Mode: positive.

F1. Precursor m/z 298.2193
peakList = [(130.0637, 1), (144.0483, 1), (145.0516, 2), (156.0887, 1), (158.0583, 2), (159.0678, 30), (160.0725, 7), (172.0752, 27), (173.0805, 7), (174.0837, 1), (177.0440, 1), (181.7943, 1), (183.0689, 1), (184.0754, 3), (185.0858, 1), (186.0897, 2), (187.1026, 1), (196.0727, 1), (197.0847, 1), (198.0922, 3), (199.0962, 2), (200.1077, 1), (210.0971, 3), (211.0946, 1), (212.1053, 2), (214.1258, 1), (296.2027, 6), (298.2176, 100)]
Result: [M+H]+ of C20H27NO; a weak lead is CCCCCCCCC=CCc1cc(=O)c2ccccc2[nH]1 or something close to it. Confidence 0.52. Retention time: 4.6 min.
Fragment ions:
- 158.0583 C10H8NO+
- 172.0752 C11H10NO+
- 184.0754 C12H10NO+
- 186.0897 C12H12NO+
- 198.0922 C13H12NO+
- 200.1077 C13H14NO+ (C7H14 lost)
- 212.1053 C14H14NO+ (C6H14 lost)
- 298.2176 C20H28NO+ precursor
Chance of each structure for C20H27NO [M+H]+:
- CCCCCCCCC=CCc1cc(=O)c2ccccc2[nH]1, p=0.52
- 2-[(E)-dec-1-enyl]-1-methylquinolin-4-one, CCCCCCCCC=Cc1cc(=O)c2ccccc2n1C, p=0.06
- 2-octyl-1-prop-1-enylquinolin-4-one, CC=Cn1c(CCCCCCCC)cc(=O)c2ccccc21, p=0.04
- not listed, p=0.38

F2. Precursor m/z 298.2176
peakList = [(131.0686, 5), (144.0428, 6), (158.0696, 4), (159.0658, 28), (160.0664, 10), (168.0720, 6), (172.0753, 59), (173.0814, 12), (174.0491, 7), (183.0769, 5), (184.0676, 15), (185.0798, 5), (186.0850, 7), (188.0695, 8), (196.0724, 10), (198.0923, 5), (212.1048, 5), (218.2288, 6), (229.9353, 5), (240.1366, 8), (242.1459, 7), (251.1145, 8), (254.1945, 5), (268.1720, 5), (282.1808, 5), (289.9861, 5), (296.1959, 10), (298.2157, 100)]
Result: Ion C20H28NO+, likely [M+H]+ of C20H27NO; structure open. Retention time: 4.4 min.

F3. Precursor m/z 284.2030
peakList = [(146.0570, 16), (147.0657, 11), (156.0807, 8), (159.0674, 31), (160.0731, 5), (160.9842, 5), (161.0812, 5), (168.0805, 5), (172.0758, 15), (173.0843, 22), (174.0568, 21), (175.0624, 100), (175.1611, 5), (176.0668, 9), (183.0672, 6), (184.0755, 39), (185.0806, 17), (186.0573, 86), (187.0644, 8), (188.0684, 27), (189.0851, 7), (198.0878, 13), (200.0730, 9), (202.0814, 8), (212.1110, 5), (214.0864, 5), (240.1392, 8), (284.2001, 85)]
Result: Probably not a sample metabolite as such: calcium adduct ion, CaC13H30N3O+. Confidence 0.91. Retention time: 4.6 min.

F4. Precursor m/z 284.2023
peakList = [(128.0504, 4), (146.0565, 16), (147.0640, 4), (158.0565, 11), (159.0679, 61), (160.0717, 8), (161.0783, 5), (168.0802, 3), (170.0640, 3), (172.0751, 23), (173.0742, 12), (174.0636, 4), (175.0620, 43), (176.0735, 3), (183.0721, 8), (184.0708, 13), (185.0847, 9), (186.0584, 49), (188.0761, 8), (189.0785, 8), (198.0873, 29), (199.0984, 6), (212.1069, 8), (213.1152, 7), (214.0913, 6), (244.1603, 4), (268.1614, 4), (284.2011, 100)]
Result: Tentative composition C19H26NO+. A better scan would help confirm this. Retention time: 4.5 min.

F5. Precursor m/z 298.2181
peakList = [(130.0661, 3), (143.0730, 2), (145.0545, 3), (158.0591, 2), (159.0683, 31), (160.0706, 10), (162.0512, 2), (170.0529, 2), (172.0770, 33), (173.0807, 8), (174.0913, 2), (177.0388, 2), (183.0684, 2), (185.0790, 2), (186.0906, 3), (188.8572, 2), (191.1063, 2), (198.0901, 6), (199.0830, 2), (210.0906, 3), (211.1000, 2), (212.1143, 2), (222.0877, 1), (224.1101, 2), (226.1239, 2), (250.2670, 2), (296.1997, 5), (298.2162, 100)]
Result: Tentative composition C20H28NO+. A better scan would help confirm this. Confidence 0.65. Retention time: 4.5 min.
Fragment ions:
- 130.0661 C9H8N+
- 158.0591 C10H8NO+
- 172.0770 C11H10NO+
- 174.0913 C11H12NO+
- 186.0906 C12H12NO+
- 198.0901 C13H12NO+
- 226.1239 C15H16NO+ (C5H12 lost)
- 298.2162 C20H28NO+ precursor

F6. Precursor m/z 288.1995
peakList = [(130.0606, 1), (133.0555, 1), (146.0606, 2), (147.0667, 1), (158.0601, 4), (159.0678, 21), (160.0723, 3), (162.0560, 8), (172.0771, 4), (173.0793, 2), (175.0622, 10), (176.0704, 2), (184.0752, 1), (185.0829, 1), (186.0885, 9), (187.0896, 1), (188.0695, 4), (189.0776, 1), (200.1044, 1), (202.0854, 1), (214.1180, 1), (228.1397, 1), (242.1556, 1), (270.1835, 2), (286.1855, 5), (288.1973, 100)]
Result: The ion is C18H26NO2+. A better scan would help confirm this. Confidence 0.97. Retention time: 4.5 min.
Fragment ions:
- 146.0606 C9H8NO+
- 158.0601 C10H8NO+
- 162.0560 C9H8NO2+
- 172.0771 C11H10NO+
- 176.0704 C10H10NO2+
- 188.0695 C11H10NO2+
- 270.1835 C18H24NO+ (H2O lost)
- 288.1973 C18H26NO2+ precursor

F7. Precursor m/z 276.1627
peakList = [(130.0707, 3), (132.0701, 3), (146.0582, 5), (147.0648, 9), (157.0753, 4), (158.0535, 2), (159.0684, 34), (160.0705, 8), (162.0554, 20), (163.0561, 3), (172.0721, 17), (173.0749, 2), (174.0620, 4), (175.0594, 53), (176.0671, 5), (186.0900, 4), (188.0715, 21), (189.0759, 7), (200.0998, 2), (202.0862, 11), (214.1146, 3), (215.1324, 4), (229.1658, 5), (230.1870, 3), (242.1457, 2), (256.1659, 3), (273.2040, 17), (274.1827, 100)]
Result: Tentative composition C16H22NO3+. A better scan would help confirm this. Much of the strong signal is not assigned to this ion. Retention time: 4.2 min.

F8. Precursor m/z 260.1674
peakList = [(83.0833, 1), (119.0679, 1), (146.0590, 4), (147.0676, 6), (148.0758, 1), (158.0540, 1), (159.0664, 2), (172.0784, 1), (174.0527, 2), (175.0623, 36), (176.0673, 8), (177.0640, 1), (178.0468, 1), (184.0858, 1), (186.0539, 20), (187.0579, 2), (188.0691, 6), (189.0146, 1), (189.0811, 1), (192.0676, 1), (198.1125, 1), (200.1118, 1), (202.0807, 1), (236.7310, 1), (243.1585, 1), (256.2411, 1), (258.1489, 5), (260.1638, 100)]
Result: Ion C16H22NO2+, likely [M+H]+ of C16H21NO2; structure open. Confidence 0.76. Retention time: 4.4 min.
Fragment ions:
- 146.0590 C9H8NO+
- 188.0691 C11H10NO2+ (C5H12 lost)
- 260.1638 C16H22NO2+ precursor
Chance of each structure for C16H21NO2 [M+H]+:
- 2-heptyl-3-hydroxy-4(1H)-Quinolone, CCCCCCCc1nc2ccccc2c(O)c1O, p=0.38
- not listed, p=0.62

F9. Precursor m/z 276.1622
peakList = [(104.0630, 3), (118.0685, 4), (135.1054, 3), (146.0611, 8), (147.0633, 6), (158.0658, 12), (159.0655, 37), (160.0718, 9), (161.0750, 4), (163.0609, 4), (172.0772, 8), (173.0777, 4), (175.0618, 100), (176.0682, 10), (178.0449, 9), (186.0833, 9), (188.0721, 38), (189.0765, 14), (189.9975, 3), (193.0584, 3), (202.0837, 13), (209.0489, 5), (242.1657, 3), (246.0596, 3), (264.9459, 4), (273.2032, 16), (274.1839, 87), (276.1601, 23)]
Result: Ion C16H22NO3+, likely [M+H]+ of C16H21NO3; structure open. Retention time: 4.2 min.

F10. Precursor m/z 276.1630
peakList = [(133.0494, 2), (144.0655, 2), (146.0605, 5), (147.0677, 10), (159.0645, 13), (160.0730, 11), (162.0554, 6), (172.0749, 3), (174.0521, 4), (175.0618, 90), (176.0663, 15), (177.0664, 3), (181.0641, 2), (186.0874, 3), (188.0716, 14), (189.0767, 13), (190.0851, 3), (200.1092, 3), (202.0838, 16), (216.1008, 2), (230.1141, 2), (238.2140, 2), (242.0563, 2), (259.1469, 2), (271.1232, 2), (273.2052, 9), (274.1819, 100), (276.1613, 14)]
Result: Tentative composition C16H22NO3+. A better scan would help confirm this. Retention time: 4.3 min.

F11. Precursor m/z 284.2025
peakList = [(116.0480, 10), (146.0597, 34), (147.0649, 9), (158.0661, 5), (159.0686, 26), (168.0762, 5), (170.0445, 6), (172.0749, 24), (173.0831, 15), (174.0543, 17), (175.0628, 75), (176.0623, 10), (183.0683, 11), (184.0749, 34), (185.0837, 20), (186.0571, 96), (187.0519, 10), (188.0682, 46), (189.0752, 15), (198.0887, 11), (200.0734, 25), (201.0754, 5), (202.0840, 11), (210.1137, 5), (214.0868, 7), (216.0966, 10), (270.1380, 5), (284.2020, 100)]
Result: Probably not a sample metabolite as such: calcium adduct ion, CaC13H30N3O+. Confidence 0.91. Retention time: 4.6 min.

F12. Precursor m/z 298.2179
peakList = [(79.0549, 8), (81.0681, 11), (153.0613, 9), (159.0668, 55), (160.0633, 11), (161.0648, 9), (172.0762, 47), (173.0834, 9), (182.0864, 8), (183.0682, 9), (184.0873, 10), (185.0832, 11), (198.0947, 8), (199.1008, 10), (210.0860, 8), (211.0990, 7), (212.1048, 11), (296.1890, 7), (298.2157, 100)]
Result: Ion C20H28NO+, likely [M+H]+ of C20H27NO; structure open. Confidence 0.79. Retention time: 4.2 min.
Fragment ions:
- 79.0549 C6H7+
- 81.0681 C6H9+
- 172.0762 C11H10NO+
- 212.1048 C14H14NO+ (C6H14 lost)
- 298.2157 C20H28NO+ precursor
Chance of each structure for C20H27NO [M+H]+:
- 2-[(Z)-undec-4-enyl]-1H-quinolin-4-one, CCCCCCC=CCCCc1cc(=O)c2ccccc2[nH]1, p=0.13
- 2-undec-3-enyl-1H-quinolin-4-one, CCCCCCCC=CCCc1cc(=O)c2ccccc2[nH]1, p=0.05
- not listed, p=0.82

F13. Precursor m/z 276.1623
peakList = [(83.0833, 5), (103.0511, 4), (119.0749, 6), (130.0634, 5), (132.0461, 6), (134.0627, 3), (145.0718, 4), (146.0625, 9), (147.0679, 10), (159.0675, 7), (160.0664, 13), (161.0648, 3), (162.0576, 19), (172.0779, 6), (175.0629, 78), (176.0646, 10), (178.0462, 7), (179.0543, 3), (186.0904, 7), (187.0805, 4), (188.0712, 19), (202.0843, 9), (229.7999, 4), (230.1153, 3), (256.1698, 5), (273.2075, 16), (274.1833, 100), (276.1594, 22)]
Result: Ion C16H22NO3+, likely [M+H]+ of C16H21NO3; structure open. Retention time: 4.2 min.

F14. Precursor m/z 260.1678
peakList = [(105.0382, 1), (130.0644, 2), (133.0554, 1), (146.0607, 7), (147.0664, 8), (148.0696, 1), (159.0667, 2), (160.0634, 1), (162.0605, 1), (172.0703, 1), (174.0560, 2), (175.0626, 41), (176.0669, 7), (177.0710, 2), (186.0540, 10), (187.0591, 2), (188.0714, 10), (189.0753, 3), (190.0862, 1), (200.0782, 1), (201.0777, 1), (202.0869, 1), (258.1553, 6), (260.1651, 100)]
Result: Ion C16H22NO2+, likely [M+H]+ of C16H21NO2; structure open. Confidence 0.78. Retention time: 4.3 min.
Fragment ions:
- 146.0607 C9H8NO+
- 174.0560 C10H8NO2+ (C6H14 lost)
- 188.0714 C11H10NO2+ (C5H12 lost)
- 260.1651 C16H22NO2+ precursor
Chance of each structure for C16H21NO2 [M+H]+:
- 2-heptyl-3-hydroxy-4(1H)-Quinolone, CCCCCCCc1nc2ccccc2c(O)c1O, p=0.39
- not listed, p=0.61

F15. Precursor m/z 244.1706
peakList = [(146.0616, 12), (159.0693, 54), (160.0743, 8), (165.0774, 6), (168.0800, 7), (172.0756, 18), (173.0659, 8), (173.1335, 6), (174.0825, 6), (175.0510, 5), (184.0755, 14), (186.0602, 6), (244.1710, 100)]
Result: Likely HHQ, CCCCCCCc1cc(=O)c2ccccc2[nH]1 (C16H21NO, [M+H]+). Class: Quinolines and derivatives. Confidence 0.89. Retention time: 4.1 min.
Fragment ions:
- 146.0616 C9H8NO+ from *c1cc(=O)c2ccccc2[nH]1
- 172.0756 C11H10NO+ from *CCc1cc(=O)c2ccccc2[nH]1
- 173.1335 C13H17+ (C3H5NO lost)
- 244.1710 C16H22NO+ precursor
Chance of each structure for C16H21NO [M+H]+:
- HHQ, CCCCCCCc1cc(=O)c2ccccc2[nH]1, p=0.89
- not listed, p=0.11

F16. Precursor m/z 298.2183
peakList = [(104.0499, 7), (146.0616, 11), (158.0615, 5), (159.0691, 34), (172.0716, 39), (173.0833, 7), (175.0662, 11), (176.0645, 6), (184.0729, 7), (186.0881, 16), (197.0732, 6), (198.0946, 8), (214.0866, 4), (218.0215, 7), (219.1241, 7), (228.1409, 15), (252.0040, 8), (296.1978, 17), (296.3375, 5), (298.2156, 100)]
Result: Ion C20H28NO+, likely [M+H]+ of C20H27NO; structure open. Retention time: 4.2 min.

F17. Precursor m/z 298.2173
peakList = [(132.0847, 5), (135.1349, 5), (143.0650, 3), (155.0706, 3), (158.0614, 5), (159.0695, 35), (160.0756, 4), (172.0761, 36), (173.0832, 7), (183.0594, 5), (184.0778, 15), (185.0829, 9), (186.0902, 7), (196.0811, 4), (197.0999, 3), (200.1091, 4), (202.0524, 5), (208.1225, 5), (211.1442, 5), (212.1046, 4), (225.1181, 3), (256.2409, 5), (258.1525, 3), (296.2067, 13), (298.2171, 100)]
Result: [M+H]+ of C20H27NO; a weak lead is CCCCCCCCC=CCc1cc(=O)c2ccccc2[nH]1 or something close to it. Confidence 0.63. Retention time: 4.3 min.
Fragment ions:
- 158.0614 C10H8NO+
- 172.0761 C11H10NO+
- 184.0778 C12H10NO+
- 186.0902 C12H12NO+
- 200.1091 C13H14NO+ (C7H14 lost)
- 212.1046 C14H14NO+ (C6H14 lost)
- 298.2171 C20H28NO+ precursor
Chance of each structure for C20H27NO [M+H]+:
- CCCCCCCCC=CCc1cc(=O)c2ccccc2[nH]1, p=0.49
- 2-[(E)-dec-1-enyl]-1-methylquinolin-4-one, CCCCCCCCC=Cc1cc(=O)c2ccccc2n1C, p=0.06
- 2-octyl-1-prop-1-enylquinolin-4-one, CC=Cn1c(CCCCCCCC)cc(=O)c2ccccc21, p=0.04
- not listed, p=0.41

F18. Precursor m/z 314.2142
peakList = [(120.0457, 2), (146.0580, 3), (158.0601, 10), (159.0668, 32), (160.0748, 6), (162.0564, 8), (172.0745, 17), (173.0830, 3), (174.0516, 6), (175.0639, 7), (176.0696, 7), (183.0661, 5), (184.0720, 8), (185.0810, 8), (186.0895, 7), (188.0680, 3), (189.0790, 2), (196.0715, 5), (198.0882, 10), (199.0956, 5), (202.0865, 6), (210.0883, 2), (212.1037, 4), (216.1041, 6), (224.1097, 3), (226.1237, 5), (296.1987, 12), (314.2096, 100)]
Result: Ion C20H28NO2+, likely [M+H]+ of C20H27NO2; structure open. A better scan would help confirm this. Confidence 0.70. Retention time: 4.6 min.
Fragment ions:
- 120.0457 C7H6NO+
- 158.0601 C10H8NO+
- 160.0748 C10H10NO+
- 162.0564 C9H8NO2+
- 172.0745 C11H10NO+
- 176.0696 C10H10NO2+
- 186.0895 C12H12NO+
- 202.0865 C12H12NO2+
- 216.1041 C13H14NO2+ (C7H14 lost)
- 226.1237 C15H16NO+ (C5H12O lost)
- 296.1987 C20H26NO+ (H2O lost)
Chance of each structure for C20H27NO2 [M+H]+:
- 1-hydroxy-2-[(Z)-undec-4-enyl]quinolin-4-one, CCCCCCC=CCCCc1cc(=O)c2ccccc2n1O, p=0.15
- 2-((Z)-undec-4'-enyl)-4-hydroxyquinoline N-oxide, CCCCCCC=CCCCc1cc(O)c2ccccc2[n+]1[O-], p=0.07
- 1-methoxy-3-methyl-2-[(E)-non-2-enyl]quinolin-4-one, CCCCCCC=CCc1c(C)c(=O)c2ccccc2n1OC, p=0.06
- not listed, p=0.72

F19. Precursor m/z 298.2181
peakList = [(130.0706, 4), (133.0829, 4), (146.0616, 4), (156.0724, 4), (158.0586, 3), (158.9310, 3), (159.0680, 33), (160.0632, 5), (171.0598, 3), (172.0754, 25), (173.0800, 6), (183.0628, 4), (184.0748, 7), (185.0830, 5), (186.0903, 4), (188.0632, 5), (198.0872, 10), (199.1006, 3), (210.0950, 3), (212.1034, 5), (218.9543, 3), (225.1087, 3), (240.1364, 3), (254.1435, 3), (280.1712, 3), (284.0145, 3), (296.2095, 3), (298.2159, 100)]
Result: [M+H]+ of C20H27NO; a weak lead is CCCCCCCCC=CCc1cc(=O)c2ccccc2[nH]1 or something close to it. Confidence 0.58. Retention time: 4.4 min.
Fragment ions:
- 146.0616 C9H8NO+
- 158.0586 C10H8NO+
- 172.0754 C11H10NO+
- 184.0748 C12H10NO+
- 186.0903 C12H12NO+
- 240.1364 C16H18NO+ (C4H10 lost)

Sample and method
Species: Pseudomonas aeruginosa
Instrument: microTOF LC
Study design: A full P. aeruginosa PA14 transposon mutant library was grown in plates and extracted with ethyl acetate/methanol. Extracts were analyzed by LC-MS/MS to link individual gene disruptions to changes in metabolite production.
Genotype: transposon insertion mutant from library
Extract: ethyl acetate/methanol
Strain: PA14
Data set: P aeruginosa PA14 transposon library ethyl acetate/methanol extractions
Tags: proteomics
